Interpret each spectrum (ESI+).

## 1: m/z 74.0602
45.034:100[C2H5O+ (loss of CH3N)] 56.050:82[C3H6N+ (loss of H2O)] 41.026:13 46.005:11 42.033:8[C2H4N+ (loss of CH4O)] 44.050:8[C2H6N+ (loss of CH2O)] 54.034:4 43.043:4 43.017:2
Likely formula C3H7NO ([M+H]+, ion C3H8NO+). Retention 33.5 min.

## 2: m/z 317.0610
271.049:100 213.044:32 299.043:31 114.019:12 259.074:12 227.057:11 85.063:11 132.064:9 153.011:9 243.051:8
Small ions: 132.064 C5H10NO3+, 114.019 C4H4NO3+. Formula: undetermined. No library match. Retention 33.5 min.

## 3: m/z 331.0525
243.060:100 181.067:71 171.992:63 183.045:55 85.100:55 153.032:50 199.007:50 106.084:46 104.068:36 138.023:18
Small ions: 85.100 C6H13+. Candidate ion formulas, none certain: C11H15N4O4S2+, score 0.14. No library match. Retention 33.6 min.

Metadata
Sample origin: Homo sapiens
Mass spectrometer: 6545 Q-TOF LC/MS
Study: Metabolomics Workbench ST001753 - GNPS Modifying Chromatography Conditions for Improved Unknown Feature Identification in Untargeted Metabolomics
Tags: GNPS
Repository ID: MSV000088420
